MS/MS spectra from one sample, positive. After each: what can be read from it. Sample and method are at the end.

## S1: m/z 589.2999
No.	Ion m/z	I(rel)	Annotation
1	343.1655	1.000	C19H23N2O4+
2	344.1700	0.292
3	466.2317	0.071	C26H32N3O5+
4	467.2396	0.045
5	468.2477	0.033
6	589.2987	0.035	C33H41N4O6+ (precursor)
ID: [M+H]+ of C33H40N4O6; best candidate, uncertain: C=CC1=C(C)C(CC2=NC(=Cc3[nH]c(CC4NC(=O)C(C)=C4CC)c(C)c3CCC(=O)O)C(CCC(=O)O)=C2C)NC1=O. Confidence 0.55. Retention time: 2.3 min.
Structure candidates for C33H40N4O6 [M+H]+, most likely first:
C=CC1=C(C)C(CC2=NC(=Cc3[nH]c(CC4NC(=O)C(C)=C4CC)c(C)c3CCC(=O)O)C(CCC(=O)O)=C2C)NC1=O 55%
something else 45%

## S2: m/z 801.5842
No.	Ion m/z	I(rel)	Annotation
1	135.1165	0.060	C10H15+
2	161.1334	0.060	C12H17+
3	195.1402	0.091
4	207.1401	0.061
5	247.1693	0.076	C16H23O2+
6	277.2159	0.071	C18H29O2+
7	319.2457	0.063
8	337.2535	0.105	C24H33O+
9	353.2487	0.081	C24H33O2+
10	355.2631	0.956	C24H35O2+
11	356.2649	0.328
12	357.2775	0.478	C24H37O2+
13	358.2813	0.078
14	371.2581	0.135	C24H35O3+
15	373.2728	1.000	C24H37O3+
16	374.2766	0.198
17	389.2677	0.272	C24H37O4+
18	390.2737	0.085
ID: Tentative composition C48H81O9+. A better scan would help confirm this. Confidence 0.73. Retention time: 2.7 min.
Structure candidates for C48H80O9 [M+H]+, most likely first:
CC(CCC(=O)O)C1CCC(C)C2C(O)CC3CC(OC(=O)CCC(C)C4CCC5C6C(O)CC7CC(O)CCC7(C)C6CC(O)C45C)CCC3(C)C2CC(O)C1 25%
something else 75%

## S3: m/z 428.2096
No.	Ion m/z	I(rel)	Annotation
1	119.0754	0.057
2	123.1160	0.056	C9H15+
3	137.0949	0.086
4	145.1008	0.057	C11H13+
5	147.1174	0.075	C11H15+
6	159.1168	0.083	C12H15+
7	161.1344	0.065
8	165.0912	1.000	C10H13O2+
9	166.0929	0.132
10	173.1311	0.081
11	177.0899	0.053
12	183.1160	0.064	C14H15+
13	203.1078	0.066	C13H15O2+
14	209.1338	0.053	C16H17+
15	211.1497	0.073	C16H19+
16	255.0990	0.089
17	257.1641	0.187
18	258.1665	0.069
ID: Ion C21H34NO6S+, likely [M+H]+ of C21H33NO6S; structure open. A better scan would help confirm this. Confidence 0.71. Retention time: 2.3 min.

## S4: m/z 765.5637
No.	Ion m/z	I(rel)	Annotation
1	135.1174	0.036
2	161.1323	0.051	C12H17+
3	175.1490	0.043	C13H19+
4	195.1396	0.042	C12H19O2+
5	207.1400	0.038
6	229.1958	0.039
7	261.1848	0.053	C17H25O2+
8	319.2422	0.039
9	337.2519	0.135	C24H33O+
10	339.2664	0.130
11	355.2627	0.377	C24H35O2+
12	356.2676	0.117
13	357.2786	1.000	C24H37O2+
14	358.2815	0.236
15	373.2735	0.262	C24H37O3+
16	374.2747	0.086
17	375.2883	0.047	C24H39O3+
18	391.2855	0.063	C24H39O4+
ID: Tentative composition C48H77O7+. Confidence 0.76. Retention time: 2.9 min.

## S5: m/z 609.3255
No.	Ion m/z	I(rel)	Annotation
1	124.0767	0.047	C7H10NO+
2	164.0716	0.049	C9H10NO2+
3	180.1023	1.000	C10H14NO2+
4	181.1061	0.105
5	182.0817	0.067	C9H12NO3+
6	287.1409	0.049	C16H19N2O3+
7	301.1537	0.029
8	303.1700	0.280	C17H23N2O3+
9	304.1740	0.040
10	317.1502	0.035
11	462.2679	0.030
12	484.2457	0.053	C26H34N3O6+
ID: Ion C33H45N4O7+, likely [M+H]+ of C33H44N4O7; structure open. Confidence 0.86. Retention time: 2.3 min.
Structure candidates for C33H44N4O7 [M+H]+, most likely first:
CCC1=C(C)C(Cc2[nH]c(Cc3[nH]c(CC4NC(=O)C(C)=C4CCO)c(C)c3CCC(=O)O)c(CCC(=O)O)c2C)NC1=O 30%
CC=C1C(=O)NC(Cc2[nH]c(Cc3[nH]c(=CC4NC(=O)C(C)C4CC)c(=CO)c3CCC(=O)O)c(CCC(=O)O)c2C)C1C 4%
CCC1C(=O)NC(Cc2[nH]c(Cc3[nH]c(C=C4NC(=O)C(C)C4CC)c(C)c3CCC(=O)O)c(CCC(=O)O)c2C)C1=CO 4%
something else 62%

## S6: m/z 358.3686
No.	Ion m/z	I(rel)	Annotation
1	94.0753	0.012
2	95.0859	0.013	C7H11+
3	97.1015	0.011	C7H13+
4	121.1000	0.011
5	131.0826	0.014
6	133.0979	0.017
7	157.0969	0.012
8	161.1305	0.011
9	162.1067	0.011
10	163.1153	0.011
11	170.1059	0.011
12	184.2072	0.066	C12H26N+
13	185.2138	0.025
14	200.1984	0.021
15	202.2166	0.177	C12H28NO+
16	203.2183	0.022
17	297.1831	0.011
18	358.3664	1.000	C22H48NO2+ (precursor)
ID: Tentative composition C22H48NO2+. Confidence 0.57. Retention time: 2.4 min.

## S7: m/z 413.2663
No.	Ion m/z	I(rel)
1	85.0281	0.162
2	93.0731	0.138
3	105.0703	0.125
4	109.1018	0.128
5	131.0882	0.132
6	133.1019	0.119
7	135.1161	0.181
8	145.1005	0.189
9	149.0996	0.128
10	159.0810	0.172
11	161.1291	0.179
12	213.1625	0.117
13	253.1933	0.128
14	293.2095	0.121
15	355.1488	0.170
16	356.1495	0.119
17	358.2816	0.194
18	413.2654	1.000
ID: Tentative composition C24H38NaO4+. A better scan would help confirm this. Retention time: 2.8 min.

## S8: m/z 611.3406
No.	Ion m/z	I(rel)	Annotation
1	124.0770	0.031
2	126.0210	0.030
3	159.1168	0.035
4	180.1031	1.000	C10H14NO2+
5	181.1058	0.125
6	182.0807	0.068	C9H12NO3+
7	209.1300	0.030
8	287.1389	0.039
9	303.1710	0.127	C17H23N2O3+
10	337.2541	0.081	C24H33O+
11	338.2545	0.041	C16H36NO6+
12	361.1725	0.062	C14H25N4O7+
13	462.2647	0.221	C29H36NO4+
14	463.2680	0.043
15	480.2783	0.042
16	484.2437	0.035
17	486.2583	0.035
18	609.3371	0.031
ID: Tentative composition C33H47N4O7+. Confidence 0.62. Retention time: 2.3 min.
Structure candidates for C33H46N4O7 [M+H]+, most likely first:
CCC1C(C=C2NC(Cc3[nH]c(CC4NC(=O)C(C(C)O)=C4C)c(C)c3CCC(=O)O)=C(CCC(=O)O)C2C)NC(=O)C1C 6%
CC=C1C(O)NC(Cc2[nH]c(C=c3[nH]c(=C(O)C4NC(=O)C(C)C4CC)c(C)c3CCC(=O)O)c(CCC(=O)O)c2C)C1C 5%
CCC1=C(C)C(Cc2[nH]c(Cc3[nH]c(CC4NC(O)C(C)C4CC)c(C)c3CCC(=O)O)c(CCC(=O)O)c2CO)=NC1=O 3%
something else 86%

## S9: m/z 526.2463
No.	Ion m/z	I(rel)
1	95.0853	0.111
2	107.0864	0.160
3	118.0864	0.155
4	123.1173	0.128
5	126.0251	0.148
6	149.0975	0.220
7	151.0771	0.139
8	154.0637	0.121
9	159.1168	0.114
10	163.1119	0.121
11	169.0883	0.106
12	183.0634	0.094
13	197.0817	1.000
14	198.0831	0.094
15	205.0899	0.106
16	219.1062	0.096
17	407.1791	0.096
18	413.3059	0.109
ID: Fragments with one fitting formula: 159.1168 C12H15+, 149.0975 C10H13O+, 123.1173 C9H15+, 118.0864 C5H12NO2+, 107.0864 C8H11+, 95.0853 C7H11+. Formula: undetermined. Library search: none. Retention time: 2.7 min.

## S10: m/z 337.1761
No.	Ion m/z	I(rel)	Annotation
1	96.0799	0.023
2	124.0761	0.169	C7H10NO+
3	136.0757	0.704	C8H10NO+
4	137.0791	0.065
5	138.0961	0.024
6	145.1017	0.021
7	152.0547	0.024
8	163.1172	0.022
9	164.0711	1.000	C9H10NO2+
10	165.0754	0.090
11	166.0742	0.025
12	179.1043	0.020
13	182.0817	0.119	C9H12NO3+
14	183.0820	0.022
15	185.1292	0.030
16	211.1490	0.031
ID: Tentative composition C17H25N2O5+. Confidence 0.54. Retention time: 2.1 min.

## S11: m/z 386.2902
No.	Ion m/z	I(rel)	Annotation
1	83.0882	0.131
2	93.0690	0.119	C7H9+
3	95.0859	0.785	C7H11+
4	96.0891	0.128
5	97.0997	0.203
6	109.1018	1.000	C8H13+
7	123.0784	0.117
8	123.1185	0.158
9	144.1009	0.350
10	165.1642	0.364	C12H21+
11	171.1206	0.135
12	173.1314	0.173
13	177.1246	0.128
14	183.1172	0.126	C14H15+
15	183.1759	0.447	C12H23O+
16	195.1158	0.121
17	201.1292	0.119	C14H17O+
18	386.2888	0.830	C21H40NO5+ (precursor)
ID: Tentative composition C21H40NO5+. A better scan would help confirm this. Confidence 0.71. Retention time: 2.9 min.

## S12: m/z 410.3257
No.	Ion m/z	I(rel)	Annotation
1	107.0870	0.294
2	121.1012	0.316	C9H13+
3	133.1015	0.249	C10H13+
4	145.1022	0.385	C11H13+
5	147.1173	0.410	C11H15+
6	149.1317	0.393	C11H17+
7	161.1345	0.265
8	201.1654	0.271	C15H21+
9	215.1809	0.565	C16H23+
10	245.1538	0.227
11	261.1849	0.263
12	309.2562	0.861	C23H33+
13	310.2626	0.252
14	337.2527	0.390
15	355.2633	0.929
16	356.2654	0.340
17	357.2773	1.000	C24H37O2+ (loss of 2 H2O + NH3)
18	358.2826	0.280
ID: Likely Deoxycholic acid, CC(CCC(=O)O)C1CCC2C3CCC4CC(O)CCC4(C)C3CC(O)C12C or a close isomer (C24H40O4, [M+NH4]+). Confidence 0.81. Retention time: 2.9 min.
Structure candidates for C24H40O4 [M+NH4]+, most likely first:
Deoxycholic acid, CC(CCC(=O)O)C1CCC2C3CCC4CC(O)CCC4(C)C3CC(O)C12C 12%
Hyodeoxycholic acid, CC(CCC(=O)O)C1CCC2C3CC(O)C4CC(O)CCC4(C)C3CCC12C 9%
CC1CCC2(C)C(C1)CC(O)C1C3CCC(C(C)CCC(=O)O)C3C(O)CC12 9%
CC(CCC(=O)O)C1CCC2C3CCC4CCC(O)C(O)C4(C)C3CCC12C 8%
CC(CCC(=O)O)C1CCC2C3CCC4CC(O)CCC4(C)C3C(O)CC12C 7%
something else 55%

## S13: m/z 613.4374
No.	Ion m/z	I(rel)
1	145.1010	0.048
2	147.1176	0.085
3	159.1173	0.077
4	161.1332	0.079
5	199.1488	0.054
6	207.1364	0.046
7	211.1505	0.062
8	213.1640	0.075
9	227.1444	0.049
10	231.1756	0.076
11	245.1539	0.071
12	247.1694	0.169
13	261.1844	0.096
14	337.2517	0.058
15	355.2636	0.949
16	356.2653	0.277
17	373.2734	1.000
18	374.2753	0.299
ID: Fragments with one fitting formula: 161.1332 C12H17+, 159.1173 C12H15+, 147.1176 C11H15+. Formula: undetermined. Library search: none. Retention time: 2.6 min.

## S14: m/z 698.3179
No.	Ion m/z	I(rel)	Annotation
1	180.1036	0.050	C10H14NO2+
2	283.1424	0.039
3	301.1547	0.071
4	303.1682	0.031
5	325.1538	0.029
6	408.1575	0.059
7	410.1725	0.039
8	450.1693	1.000
9	451.1737	0.336
10	452.1714	0.070	C25H26NO7+
11	571.2197	0.060
12	572.2274	0.059
13	573.2363	0.260	C28H37N4O7S+
14	574.2424	0.188
15	575.2485	0.122
16	576.2554	0.092	C32H38N3O5S+
17	696.3040	0.196
18	698.3185	0.438	C35H48N5O8S+ (precursor)
ID: Ion C35H48N5O8S+, likely [M+H]+ of C35H47N5O8S; structure open. Confidence 0.73. Retention time: 2.2 min.
Structure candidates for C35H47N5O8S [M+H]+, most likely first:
C=CC1=C(C)C(Cc2[nH]c(Cc3[nH]c(CC4NC(=O)C(CC)=C4C)c(C)c3CCC(=O)O)c(CCC(=O)NCCS(=O)(=O)O)c2C)NC1=O (in silico) 15%
something else 85%

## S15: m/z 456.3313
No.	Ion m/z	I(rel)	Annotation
1	85.0287	0.280	C4H5O2+
2	107.0840	0.155
3	109.1029	0.148
4	119.0849	0.135	C9H11+
5	121.0984	0.277
6	135.1164	0.298	C10H15+
7	144.1026	0.187	C7H14NO2+
8	145.1030	0.238
9	159.1201	0.200
10	161.1312	0.135
11	163.1501	0.142
12	181.1219	0.140	C11H17O2+
13	241.1962	0.209	C18H25+
14	277.2151	0.721	C18H29O2+
15	361.2334	0.167
16	379.2447	0.142
17	415.2787	0.148
18	456.3311	1.000	C25H46NO6+ (precursor)
ID: Tentative composition C25H46NO6+. A better scan would help confirm this. Confidence 0.78. Retention time: 2.8 min.

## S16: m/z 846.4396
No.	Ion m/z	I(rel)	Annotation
1	107.0858	0.030
2	111.0452	0.030
3	119.0858	1.000	C9H11+
4	120.0884	0.104
5	129.0552	0.085	C6H9O3+
6	135.0810	0.391	C9H11O+
7	136.0846	0.033
8	147.0666	0.071	C6H11O4+
9	281.1378	0.251	C15H21O5+
10	282.1413	0.041
11	295.1173	0.021
12	397.2001	0.021
13	415.2109	0.684	C24H31O6+
14	416.2147	0.215
15	417.2178	0.054
16	437.1922	0.295	C33H25O+
17	438.1957	0.053
ID: Tentative composition C48H64NO12+. This ion alone may not settle the call. Confidence 0.69. Retention time: 3.1 min.

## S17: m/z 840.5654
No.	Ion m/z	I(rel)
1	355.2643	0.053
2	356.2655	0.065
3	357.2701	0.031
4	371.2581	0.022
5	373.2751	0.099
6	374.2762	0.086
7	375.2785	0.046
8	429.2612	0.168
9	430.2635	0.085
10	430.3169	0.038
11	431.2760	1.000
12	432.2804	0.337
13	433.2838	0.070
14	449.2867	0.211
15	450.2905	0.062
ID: Ion formula C48H80NaO10+; adduct and structure open. What was isolated is the M+1 isotope of that ion. Confidence 0.91. Retention time: 2.6 min.

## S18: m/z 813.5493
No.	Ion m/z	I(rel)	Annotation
1	147.1180	0.022
2	159.1177	0.066	C12H15+
3	161.1335	0.027
4	199.1487	0.022
5	319.2423	0.032
6	337.2525	0.144	C24H33O+
7	343.2627	0.031
8	353.2476	0.110	C24H33O2+
9	355.2638	1.000	C24H35O2+
10	356.2668	0.060
11	371.2581	0.244	C24H35O3+
12	372.2615	0.037
13	373.2737	0.726	C24H37O3+
14	374.2767	0.033
15	389.2685	0.123	C24H37O4+
16	390.2711	0.024
17	391.2839	0.217	C24H39O4+
18	407.2786	0.081	C24H39O5+
ID: Tentative composition C48H77O10+. A better scan would help confirm this. Confidence 0.81. Retention time: 2.5 min.
Structure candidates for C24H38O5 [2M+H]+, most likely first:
CC(CCC(=O)O)C1CCC2C3C(O)C(=O)C4CC(O)CCC4(C)C3CCC12C 10%
something else 90%

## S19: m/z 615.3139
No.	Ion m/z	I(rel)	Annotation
1	146.0586	0.079	C7H9NNaO+
2	148.0726	0.073
3	180.1017	0.042	C10H14NO2+
4	190.0824	0.047	C6H12N3O4+
5	202.0842	0.766
6	203.0865	0.080
7	281.1621	0.042
8	311.1363	0.162
9	313.1523	1.000
10	314.1547	0.163
11	315.1671	0.212
12	323.1343	0.071
13	325.1518	0.472
14	326.1555	0.085
15	327.1656	0.095
16	490.2268	0.069	C29H32NO6+
17	613.2946	0.048
18	615.3112	0.137	C33H44N4NaO6+ (precursor)
ID: [M+Na]+ of C33H44N4O6; best candidate, uncertain: Urobilinogen, CCC1=C(C)C(Cc2[nH]c(Cc3[nH]c(CC4NC(=O)C(C)=C4CC)c(C)c3CCC(=O)O)c(CCC(=O)O)c2C)NC1=O. Confidence 0.56. Retention time: 2.8 min.
Structure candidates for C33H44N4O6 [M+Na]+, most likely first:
Urobilinogen, CCC1=C(C)C(Cc2[nH]c(Cc3[nH]c(CC4NC(=O)C(C)=C4CC)c(C)c3CCC(=O)O)c(CCC(=O)O)c2C)NC1=O 56%
CCC1=C(C)C(Cc2[nH]c(Cc3[nH]c(CC4NC(=O)C(CC)=C4C)c(C)c3CCC(=O)O)c(CCC(=O)O)c2C)NC1=O 16%
something else 28%

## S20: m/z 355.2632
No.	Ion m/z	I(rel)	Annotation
1	105.0704	0.372	C8H9+
2	119.0842	0.274
3	121.1006	0.224	C9H13+
4	131.0862	0.383	C10H11+
5	133.1018	0.388	C10H13+
6	135.1178	0.316	C10H15+
7	145.1025	0.432	C11H13+
8	147.1158	0.505
9	159.1182	0.635	C12H15+
10	161.1323	0.266	C12H17+
11	173.1334	0.276	C13H17+
12	174.1390	0.233
13	185.1312	0.435
14	187.1495	0.367	C14H19+
15	199.1483	0.400	C15H19+
16	200.2028	1.000
17	213.1638	0.220	C16H21+
18	355.2624	0.479	C24H35O2+ (precursor)
ID: Ion formula C24H35O2+; adduct and structure open. May be an in-source fragment. Confidence 0.99. Retention time: 2.4 min.

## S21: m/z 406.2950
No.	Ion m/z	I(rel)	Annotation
1	107.0867	0.142	C8H11+
2	145.1024	0.417	C11H13+
3	147.1171	0.572	C11H15+
4	159.1175	0.187	C12H15+
5	161.1336	0.156	C12H17+
6	197.1350	0.141
7	199.1487	0.271	C15H19+
8	213.1647	0.254	C16H21+
9	215.1804	0.149	C16H23+
10	307.2419	0.183	C23H31+ (loss of CH9NO4)
11	309.2574	0.465	C23H33+ (loss of CH7NO4)
12	325.2533	1.000	C23H33O+ (loss of CH7NO3)
13	326.2558	0.183
14	335.2367	0.163	C24H31O+ (loss of H9NO3)
15	337.2532	0.145
16	353.2475	0.320	C24H33O2+ (loss of 2 H2O + NH3)
17	355.2621	0.448
18	371.2572	0.565	C24H35O3+ (loss of H2O + NH3)
ID: Ion C24H40NO4+, likely [M+NH4]+ of C24H36O4; structure open. Likely class: Steroids and steroid derivatives. Confidence 0.87. Retention time: 3.0 min.
Structure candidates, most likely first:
3,12-Diketocholanic acid, CC(CCC(=O)O)C1CCC2C3CCC4CC(=O)CCC4(C)C3CC(=O)C12C as [M+NH4]+ 49%
CC(CCC(N)=O)C1CCC2C3C(O)CC4CC(O)CCC4(C)C3CC(=O)C12C as [M+H]+ 4%
7,12-Dioxo-5beta-cholan-24-oic acid, CC(CCC(=O)O)C1CCC2C3C(=O)CC4CCCCC4(C)C3CC(=O)C12C as [M+NH4]+ 3%
something else 44%

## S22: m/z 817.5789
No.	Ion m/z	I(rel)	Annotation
1	231.1739	0.040
2	245.1536	0.032
3	247.1693	0.085	C16H23O2+
4	259.1729	0.033
5	261.1840	0.073	C17H25O2+
6	335.2363	0.047	C24H31O+
7	337.2523	0.036
8	353.2471	0.144	C24H33O2+
9	355.2632	0.602	C24H35O2+
10	356.2645	0.143
11	371.2562	0.201	C24H35O3+
12	372.2594	0.040
13	373.2733	1.000	C24H37O3+
14	374.2765	0.311
15	375.2797	0.066
16	389.2681	0.125	C24H37O4+
17	390.2659	0.042
18	407.2758	0.057	C31H35+
ID: Tentative composition C48H81O10+. Confidence 0.72. Retention time: 2.4 min.
Structure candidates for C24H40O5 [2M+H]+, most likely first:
cholic acid, CC(CCC(=O)O)C1CCC2C3C(O)CC4CC(O)CCC4(C)C3CC(O)C12C 30%
something else 70%

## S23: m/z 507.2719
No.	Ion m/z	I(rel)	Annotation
1	120.0825	0.202
2	126.0227	0.458	C2H8NO3S+
3	136.0771	0.186	C8H10NO+
4	137.0967	0.185	C9H13O+
5	144.1008	0.202
6	145.1045	0.150	C8H17S+
7	148.0751	0.150	C9H10NO+
8	175.1444	0.147	C8H19N2O2+
9	180.1041	0.188
10	185.1317	0.273	C14H17+
11	203.1427	0.352	C14H19O+
12	221.1566	0.285	C11H25O2S+
13	259.1888	0.166
14	381.2747	0.147	C21H37N2O4+
15	382.2580	1.000	C21H36NO5+
16	383.2674	0.294
17	384.2739	0.408	C21H38NO5+
18	507.2713	0.603	C23H43N2O8S+ (precursor)
ID: Ion C23H43N2O8S+, likely [M+H]+ of C23H42N2O8S; structure open. A better scan would help confirm this. Confidence 0.71. Retention time: 2.2 min.

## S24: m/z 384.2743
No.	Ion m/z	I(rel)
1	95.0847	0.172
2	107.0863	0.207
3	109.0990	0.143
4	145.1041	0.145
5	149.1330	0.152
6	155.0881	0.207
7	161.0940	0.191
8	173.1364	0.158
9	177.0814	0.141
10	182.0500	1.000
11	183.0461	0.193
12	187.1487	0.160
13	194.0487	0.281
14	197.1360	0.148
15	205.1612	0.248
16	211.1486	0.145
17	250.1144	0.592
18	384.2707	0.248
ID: Tentative composition C21H38NO5+. Much of the strong signal is not assigned to this ion. Retention time: 2.4 min.

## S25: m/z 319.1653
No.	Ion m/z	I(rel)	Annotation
1	106.0649	0.147	C7H8N+
2	120.0787	0.058
3	124.0765	0.056	C7H10NO+
4	132.0805	0.065	C9H10N+
5	134.0606	0.265	C8H8NO+
6	135.0668	0.093
7	136.0762	0.089	C8H10NO+
8	148.0760	1.000	C9H10NO+
9	149.0805	0.209
10	166.0870	0.716	C9H12NO2+
11	167.0901	0.069
12	176.0716	0.196	C10H10NO2+
13	177.0765	0.083
14	194.0807	0.547	C10H12NO3+
15	195.0848	0.063
16	254.1893	0.067
17	259.1422	0.047
18	300.1973	0.063
ID: Ion C17H23N2O4+, likely [M+H]+ of C17H22N2O4; structure open. Confidence 0.86. Retention time: 2.1 min.

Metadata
Organism: Mus musculus
Instrument: impact
Study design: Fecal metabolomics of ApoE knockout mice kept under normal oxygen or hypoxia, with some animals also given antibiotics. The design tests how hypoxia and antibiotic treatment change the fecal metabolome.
Material: feces
Genotype: ApoE knockout
Title: ApoE-Knockout Mice Hypoxia Antibiotics
Tags: Fecal, Mouse, Hypoxia
MassIVE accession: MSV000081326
